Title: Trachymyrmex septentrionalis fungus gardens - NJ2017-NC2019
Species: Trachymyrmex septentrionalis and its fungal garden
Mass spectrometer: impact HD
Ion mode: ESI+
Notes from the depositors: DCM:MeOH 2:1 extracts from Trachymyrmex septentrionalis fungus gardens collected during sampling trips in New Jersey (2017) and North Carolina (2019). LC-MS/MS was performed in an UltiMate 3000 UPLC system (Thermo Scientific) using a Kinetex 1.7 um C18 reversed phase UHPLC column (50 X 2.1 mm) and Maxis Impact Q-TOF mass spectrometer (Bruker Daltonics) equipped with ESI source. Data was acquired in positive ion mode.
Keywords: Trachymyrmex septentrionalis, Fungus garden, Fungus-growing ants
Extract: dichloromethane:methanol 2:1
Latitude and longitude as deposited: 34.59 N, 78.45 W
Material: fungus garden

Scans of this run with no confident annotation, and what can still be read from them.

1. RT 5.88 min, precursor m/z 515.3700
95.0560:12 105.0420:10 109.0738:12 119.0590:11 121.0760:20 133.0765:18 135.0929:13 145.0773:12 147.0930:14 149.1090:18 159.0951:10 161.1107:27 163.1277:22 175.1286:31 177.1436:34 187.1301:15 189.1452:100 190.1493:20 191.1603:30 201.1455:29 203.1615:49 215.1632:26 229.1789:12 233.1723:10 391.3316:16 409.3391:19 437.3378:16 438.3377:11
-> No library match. Formula: undetermined. Low-mass fragments fit 133.0765 C8H9N2+, 121.0760 C7H9N2+.

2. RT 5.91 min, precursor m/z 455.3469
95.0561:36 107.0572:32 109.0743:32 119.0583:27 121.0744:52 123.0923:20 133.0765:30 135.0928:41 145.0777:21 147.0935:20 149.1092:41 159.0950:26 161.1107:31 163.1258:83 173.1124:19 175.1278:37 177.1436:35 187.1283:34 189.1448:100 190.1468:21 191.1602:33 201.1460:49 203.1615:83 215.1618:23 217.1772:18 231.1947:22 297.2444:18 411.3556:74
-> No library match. Formula: undetermined. Neutral losses: CO2 to 411.3556. Low-mass fragments fit 133.0765 C8H9N2+.

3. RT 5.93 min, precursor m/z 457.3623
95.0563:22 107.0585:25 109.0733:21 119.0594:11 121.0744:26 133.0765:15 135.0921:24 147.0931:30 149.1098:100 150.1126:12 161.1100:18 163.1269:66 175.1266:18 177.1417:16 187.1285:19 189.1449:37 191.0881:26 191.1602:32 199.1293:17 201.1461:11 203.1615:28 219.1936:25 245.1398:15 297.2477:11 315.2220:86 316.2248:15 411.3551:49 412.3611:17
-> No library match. Formula: undetermined. Neutral losses: CH2O2 to 411.3551. Low-mass fragments fit 135.0921 C8H11N2+, 133.0765 C8H9N2+.

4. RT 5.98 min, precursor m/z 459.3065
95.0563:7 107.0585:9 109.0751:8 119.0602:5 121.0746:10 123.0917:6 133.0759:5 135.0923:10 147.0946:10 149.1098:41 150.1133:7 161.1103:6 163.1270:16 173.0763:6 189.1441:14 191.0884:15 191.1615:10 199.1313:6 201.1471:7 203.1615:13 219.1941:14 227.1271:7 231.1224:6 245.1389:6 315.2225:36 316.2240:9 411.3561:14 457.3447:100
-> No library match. Formula: undetermined. Low-mass fragments fit 123.0917 C7H11N2+, 119.0602 C7H7N2+.

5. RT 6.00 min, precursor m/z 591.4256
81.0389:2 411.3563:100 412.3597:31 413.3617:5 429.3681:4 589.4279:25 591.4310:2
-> Ion formula probably C35H59O7+. This scan alone may not settle the call. Much of the strong signal is not assigned to this ion.

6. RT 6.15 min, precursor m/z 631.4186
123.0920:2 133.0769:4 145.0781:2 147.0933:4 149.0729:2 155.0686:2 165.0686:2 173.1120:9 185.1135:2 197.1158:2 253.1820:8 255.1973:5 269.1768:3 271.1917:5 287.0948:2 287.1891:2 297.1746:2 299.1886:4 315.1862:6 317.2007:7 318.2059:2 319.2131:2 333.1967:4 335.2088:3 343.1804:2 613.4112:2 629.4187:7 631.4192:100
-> Ion formula probably C35H60NaO8+. This scan alone may not settle the call.

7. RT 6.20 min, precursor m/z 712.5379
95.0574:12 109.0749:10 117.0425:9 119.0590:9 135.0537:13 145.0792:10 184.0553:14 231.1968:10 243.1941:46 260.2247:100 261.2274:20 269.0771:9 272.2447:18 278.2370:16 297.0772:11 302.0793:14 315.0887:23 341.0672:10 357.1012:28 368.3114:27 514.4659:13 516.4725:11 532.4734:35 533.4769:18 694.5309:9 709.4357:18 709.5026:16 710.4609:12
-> Ion formula probably C40H74NO9+. This scan alone may not settle the call.

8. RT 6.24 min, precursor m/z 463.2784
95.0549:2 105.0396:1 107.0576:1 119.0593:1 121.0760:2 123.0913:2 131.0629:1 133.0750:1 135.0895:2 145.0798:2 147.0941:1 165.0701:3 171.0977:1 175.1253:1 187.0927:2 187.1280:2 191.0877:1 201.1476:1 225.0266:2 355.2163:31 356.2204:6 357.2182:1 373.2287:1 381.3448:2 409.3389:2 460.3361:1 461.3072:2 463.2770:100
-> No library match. Formula: undetermined. Low-mass fragments fit 165.0701 C13H9+, 123.0913 C7H11N2+, 121.0760 C7H9N2+.

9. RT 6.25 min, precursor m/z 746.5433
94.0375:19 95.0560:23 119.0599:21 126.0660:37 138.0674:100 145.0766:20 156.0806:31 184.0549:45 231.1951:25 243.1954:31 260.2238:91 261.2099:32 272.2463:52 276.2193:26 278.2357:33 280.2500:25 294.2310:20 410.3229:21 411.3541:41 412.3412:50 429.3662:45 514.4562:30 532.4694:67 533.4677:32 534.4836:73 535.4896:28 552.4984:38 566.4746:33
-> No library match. Formula: undetermined. Low-mass fragments fit 156.0806 C11H10N+, 126.0660 C5H8N3O+, 119.0599 C7H7N2+.

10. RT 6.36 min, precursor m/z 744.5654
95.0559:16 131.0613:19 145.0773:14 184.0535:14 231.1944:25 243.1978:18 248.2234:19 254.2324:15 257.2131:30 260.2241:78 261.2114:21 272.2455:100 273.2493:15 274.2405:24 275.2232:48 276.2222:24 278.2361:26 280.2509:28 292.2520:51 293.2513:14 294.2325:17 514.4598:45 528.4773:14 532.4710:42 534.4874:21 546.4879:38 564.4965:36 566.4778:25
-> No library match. Formula: undetermined.

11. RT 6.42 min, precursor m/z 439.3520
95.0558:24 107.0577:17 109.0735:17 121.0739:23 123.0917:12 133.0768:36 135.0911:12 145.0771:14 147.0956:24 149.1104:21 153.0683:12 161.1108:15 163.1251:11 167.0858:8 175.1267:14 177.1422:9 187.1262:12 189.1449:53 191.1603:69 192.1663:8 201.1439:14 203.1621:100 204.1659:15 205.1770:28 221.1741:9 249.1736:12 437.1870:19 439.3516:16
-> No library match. Formula: undetermined. Low-mass fragments fit 167.0858 C13H11+, 123.0917 C7H11N2+.

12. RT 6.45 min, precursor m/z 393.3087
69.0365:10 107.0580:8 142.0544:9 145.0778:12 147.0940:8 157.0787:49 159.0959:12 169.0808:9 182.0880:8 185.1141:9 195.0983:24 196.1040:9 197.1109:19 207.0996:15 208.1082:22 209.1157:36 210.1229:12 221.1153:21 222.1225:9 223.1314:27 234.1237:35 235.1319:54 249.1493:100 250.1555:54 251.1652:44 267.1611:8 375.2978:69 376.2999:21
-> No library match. Formula: undetermined. Neutral losses: H2O to 375.2978.

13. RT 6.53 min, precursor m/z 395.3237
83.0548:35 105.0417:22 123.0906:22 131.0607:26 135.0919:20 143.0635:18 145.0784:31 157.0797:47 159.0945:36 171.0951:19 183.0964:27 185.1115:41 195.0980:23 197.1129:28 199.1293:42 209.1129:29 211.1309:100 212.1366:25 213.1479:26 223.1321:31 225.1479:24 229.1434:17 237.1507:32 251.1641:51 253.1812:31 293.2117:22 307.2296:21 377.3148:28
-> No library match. Formula: undetermined. Low-mass fragments fit 135.0919 C8H11N2+, 131.0607 C8H7N2+.

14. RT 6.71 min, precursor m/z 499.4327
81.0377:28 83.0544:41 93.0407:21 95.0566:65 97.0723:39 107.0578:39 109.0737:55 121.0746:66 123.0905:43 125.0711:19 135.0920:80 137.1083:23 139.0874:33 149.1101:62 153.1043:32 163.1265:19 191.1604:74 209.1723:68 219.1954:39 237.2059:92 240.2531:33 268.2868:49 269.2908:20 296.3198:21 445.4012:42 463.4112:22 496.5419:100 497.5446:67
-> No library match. Formula: undetermined. Neutral losses: 2 H2O to 463.4112, 3 H2O to 445.4012. Low-mass fragments fit 135.0920 C8H11N2+, 125.0711 C6H9N2O+.

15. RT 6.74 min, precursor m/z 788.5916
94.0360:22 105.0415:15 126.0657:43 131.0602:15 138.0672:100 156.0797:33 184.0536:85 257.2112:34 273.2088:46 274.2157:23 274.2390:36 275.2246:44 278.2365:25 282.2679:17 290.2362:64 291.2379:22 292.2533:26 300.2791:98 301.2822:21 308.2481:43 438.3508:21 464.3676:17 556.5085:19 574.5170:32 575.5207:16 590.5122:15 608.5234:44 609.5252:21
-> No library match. Formula: undetermined. Low-mass fragments fit 131.0602 C8H7N2+, 126.0657 C5H8N3O+.
